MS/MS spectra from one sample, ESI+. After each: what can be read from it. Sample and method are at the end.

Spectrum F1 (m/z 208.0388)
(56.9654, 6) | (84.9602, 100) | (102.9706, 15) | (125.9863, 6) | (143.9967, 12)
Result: Reads as inorganic or metal-containing ion. Observed at 5.3 min.

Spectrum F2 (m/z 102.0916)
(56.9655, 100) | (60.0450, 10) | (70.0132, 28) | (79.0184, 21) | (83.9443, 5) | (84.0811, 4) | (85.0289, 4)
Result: Best ion formula, uncertain: C5H12NO+. This ion alone may not settle the call. Some main peaks are unassigned, so the spectrum may be mixed. Observed at 5.4 min.

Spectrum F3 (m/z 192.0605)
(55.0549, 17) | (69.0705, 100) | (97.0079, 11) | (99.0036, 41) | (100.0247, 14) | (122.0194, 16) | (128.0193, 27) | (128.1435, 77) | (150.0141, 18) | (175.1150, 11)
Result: Mass differences fit C3H6 to 150.0141. Observed at 5.4 min.

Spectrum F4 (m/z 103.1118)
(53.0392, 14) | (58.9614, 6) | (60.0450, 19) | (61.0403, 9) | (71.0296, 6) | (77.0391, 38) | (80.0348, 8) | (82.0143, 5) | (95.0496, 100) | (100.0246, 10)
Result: Not annotated. Observed at 5.4 min.

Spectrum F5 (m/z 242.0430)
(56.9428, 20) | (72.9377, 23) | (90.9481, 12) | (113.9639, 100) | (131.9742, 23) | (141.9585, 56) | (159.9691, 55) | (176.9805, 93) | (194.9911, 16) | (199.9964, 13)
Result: Reads as inorganic or metal-containing ion. Observed at 5.4 min.

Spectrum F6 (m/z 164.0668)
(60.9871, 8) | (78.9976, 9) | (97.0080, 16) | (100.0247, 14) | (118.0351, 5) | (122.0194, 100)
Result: Reads as magnesium adduct ion (MgC8H12O2+). This scan alone may not settle the call. Observed at 5.3 min.

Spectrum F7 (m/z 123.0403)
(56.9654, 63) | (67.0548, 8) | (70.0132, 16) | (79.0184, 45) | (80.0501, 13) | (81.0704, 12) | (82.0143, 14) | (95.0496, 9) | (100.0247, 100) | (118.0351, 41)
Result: Reads as magnesium adduct ion (MgC4H7N2O+). This scan alone may not settle the call. Observed at 5.5 min.

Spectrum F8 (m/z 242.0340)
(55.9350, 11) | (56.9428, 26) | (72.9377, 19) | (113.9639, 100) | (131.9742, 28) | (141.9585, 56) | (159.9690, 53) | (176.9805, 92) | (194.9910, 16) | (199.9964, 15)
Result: Reads as inorganic or metal-containing ion. Observed at 5.4 min.

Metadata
Source: Arabidopsis thaliana
Mass spectrometer: Q Exactive
Preparation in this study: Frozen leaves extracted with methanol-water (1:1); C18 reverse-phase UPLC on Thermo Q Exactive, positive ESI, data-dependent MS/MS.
Setting: far-red enriched light
Time: 6 h after wounding
Extract: methanol-water (1:1)
Treatment: wounding
Method: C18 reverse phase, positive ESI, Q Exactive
Genotype: sulfotransferase 2a mutant
Material: leaves
Project: Athaliana WT mutant 0-6h positive mode
